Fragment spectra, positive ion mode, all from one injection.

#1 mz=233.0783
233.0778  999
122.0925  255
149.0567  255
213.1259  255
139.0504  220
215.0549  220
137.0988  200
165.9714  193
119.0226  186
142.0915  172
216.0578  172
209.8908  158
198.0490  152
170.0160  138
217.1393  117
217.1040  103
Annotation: The ion is C11H14NaO4+. This ion alone may not settle the call. Much of the strong signal is not assigned to this ion. Retention 1.5 min.

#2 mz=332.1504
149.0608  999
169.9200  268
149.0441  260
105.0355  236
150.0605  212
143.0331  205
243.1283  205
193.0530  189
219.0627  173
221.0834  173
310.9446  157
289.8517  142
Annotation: The ion is C18H22NO5+. Likely class: Benzene and substituted derivatives. This scan alone may not settle the call. Retention 1.5 min.
Annotated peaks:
  105.0355 C7H5O+
  143.0331 C6H7O4+
  149.0441 C5H9O5+
  149.0608 C9H9O2+
  219.0627 C12H11O4+

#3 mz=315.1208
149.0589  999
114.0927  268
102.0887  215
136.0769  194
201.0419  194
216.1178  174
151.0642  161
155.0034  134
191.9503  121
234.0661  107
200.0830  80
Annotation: Ion formula probably C18H19O5+. This scan alone may not settle the call. Retention 1.5 min.

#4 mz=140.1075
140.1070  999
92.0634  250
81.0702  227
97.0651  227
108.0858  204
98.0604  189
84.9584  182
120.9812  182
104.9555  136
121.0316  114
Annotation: Ion formula probably C8H14NO+. Retention 1.8 min.
Chance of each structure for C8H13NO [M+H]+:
  8% 4-Butyl-2-methyloxazole, CCCCc1coc(C)n1
  3% 6-methoxyhepta-1,3,6-trien-4-amine, C=CC=C(N)CC(=C)OC
  89% other
Annotated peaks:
  81.0702 C6H9+ (loss of C2H5NO)
  97.0651 C6H9O+ (loss of C2H5N)
  98.0604 C5H8NO+ (loss of C3H6)
  140.1070 precursor

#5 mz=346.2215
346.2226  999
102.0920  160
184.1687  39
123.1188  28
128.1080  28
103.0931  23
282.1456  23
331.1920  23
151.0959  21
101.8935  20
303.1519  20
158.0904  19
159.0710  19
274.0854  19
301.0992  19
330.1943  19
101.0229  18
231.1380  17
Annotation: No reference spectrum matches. Formula: undetermined. Mass differences fit C6H10O5 to 184.1687. Small ions: 123.1188 C9H15+. Retention 1.9 min.

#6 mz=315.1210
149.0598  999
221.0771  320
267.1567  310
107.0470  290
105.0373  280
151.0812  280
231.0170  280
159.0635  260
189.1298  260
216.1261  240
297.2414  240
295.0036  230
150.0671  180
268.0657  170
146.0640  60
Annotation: The ion is C18H19O5+. This scan alone may not settle the call. Much of the strong signal is not assigned to this ion. Retention 1.9 min.

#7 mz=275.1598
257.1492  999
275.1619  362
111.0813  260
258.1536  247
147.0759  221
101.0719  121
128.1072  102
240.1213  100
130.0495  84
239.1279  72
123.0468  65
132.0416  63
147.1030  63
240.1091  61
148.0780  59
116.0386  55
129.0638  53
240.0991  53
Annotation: Tentatively N(2)-(3-hydroxy-3-methylhexanoyl)-glutamine, CCCC(C)(O)CC(=O)NC(CCC(N)=O)C(=O)O (C12H22N2O5, [M+H]+). Likely class: Carboxylic acids and derivatives. Retention 1.9 min.
Chance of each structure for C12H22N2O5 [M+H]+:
  56% N(2)-(3-hydroxy-3-methylhexanoyl)-glutamine, CCCC(C)(O)CC(=O)NC(CCC(N)=O)C(=O)O
  44% other
Annotated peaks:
  101.0719 C4H9N2O+
  111.0813 C7H11O+
  128.1072 C7H14NO+
  130.0495 C5H8NO3+
  147.0759 C5H11N2O3+
  147.1030 C7H15O3+
  240.1213 C12H18NO4+ (loss of H2O + NH3)
  257.1492 C12H21N2O4+ (loss of H2O)
  275.1619 precursor

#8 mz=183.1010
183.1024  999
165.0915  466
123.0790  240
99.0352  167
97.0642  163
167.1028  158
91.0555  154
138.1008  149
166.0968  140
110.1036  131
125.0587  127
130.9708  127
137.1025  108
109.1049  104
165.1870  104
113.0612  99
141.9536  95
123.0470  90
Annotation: Ion formula probably C10H15O3+. Retention 1.9 min.

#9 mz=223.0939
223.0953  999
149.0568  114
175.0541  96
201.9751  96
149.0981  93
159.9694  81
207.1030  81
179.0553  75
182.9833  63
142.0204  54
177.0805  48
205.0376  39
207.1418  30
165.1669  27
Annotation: Ion formula probably C10H16NaO4+. This scan alone may not settle the call. Retention 2.0 min.

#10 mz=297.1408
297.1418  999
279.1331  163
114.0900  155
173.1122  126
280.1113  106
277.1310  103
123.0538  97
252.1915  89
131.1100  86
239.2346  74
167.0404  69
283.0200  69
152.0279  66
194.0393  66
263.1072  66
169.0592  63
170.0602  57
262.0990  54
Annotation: Ion formula probably C12H22N2NaO5+. This scan alone may not settle the call. Retention 2.0 min.

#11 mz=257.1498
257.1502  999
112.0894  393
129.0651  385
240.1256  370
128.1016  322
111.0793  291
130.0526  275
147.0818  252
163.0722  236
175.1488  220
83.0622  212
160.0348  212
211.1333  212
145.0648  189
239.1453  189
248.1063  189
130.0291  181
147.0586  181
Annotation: The ion is C12H21N2O4+. This scan alone may not settle the call. Retention 2.0 min.

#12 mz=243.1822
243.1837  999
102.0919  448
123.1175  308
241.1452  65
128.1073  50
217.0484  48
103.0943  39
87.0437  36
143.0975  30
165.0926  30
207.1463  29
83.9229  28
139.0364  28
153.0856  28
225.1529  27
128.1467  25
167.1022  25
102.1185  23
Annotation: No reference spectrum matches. Formula: undetermined. Small ions: 123.1175 C9H15+. Retention 2.0 min.

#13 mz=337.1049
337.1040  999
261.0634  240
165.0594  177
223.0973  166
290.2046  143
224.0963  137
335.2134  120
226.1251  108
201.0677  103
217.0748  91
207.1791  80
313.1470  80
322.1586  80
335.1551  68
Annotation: Ion formula probably C18H18NaO5+. This ion alone may not settle the call. Retention 2.0 min.

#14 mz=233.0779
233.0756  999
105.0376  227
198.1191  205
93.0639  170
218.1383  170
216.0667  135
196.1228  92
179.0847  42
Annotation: Ion formula probably C11H14NaO4+. This ion alone may not settle the call. Retention 2.0 min.

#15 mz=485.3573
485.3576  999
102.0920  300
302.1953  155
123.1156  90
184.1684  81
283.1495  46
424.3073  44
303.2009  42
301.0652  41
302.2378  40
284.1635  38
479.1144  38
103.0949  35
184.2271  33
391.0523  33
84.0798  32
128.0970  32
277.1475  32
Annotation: Ion formula probably C26H49N2O6+. Retention 2.0 min.
Chance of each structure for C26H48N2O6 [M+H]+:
  29% CC1(C)CC(OC(=O)CCC(=O)OC2CC(C)(C)N(CCO)C(C)(C)C2)CC(C)(C)N1CCO
  12% CC(O)N1C(C)(C)CC(OC(=O)CCC(=O)OC2CC(C)(C)N(C(C)O)C(C)(C)C2)CC1(C)C
  6% CCON1C(C)(C)CC(OC(=O)CCC(=O)OC2CC(C)(C)N(OCC)C(C)(C)C2)CC1(C)C
  53% other
Annotated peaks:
  84.0798 C5H10N+
  102.0920 C5H12NO+
  123.1156 C9H15+
  184.1684 C11H22NO+
  302.1953 C15H28NO5+
  424.3073 C24H42NO5+ (loss of C2H7NO)
  485.3576 precursor

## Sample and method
Study organism: Homo sapiens
Instrument: maXis
Material: shirt swab
Method: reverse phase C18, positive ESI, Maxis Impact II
Time: Week 11
Data set: Lululemon clothes study
Repository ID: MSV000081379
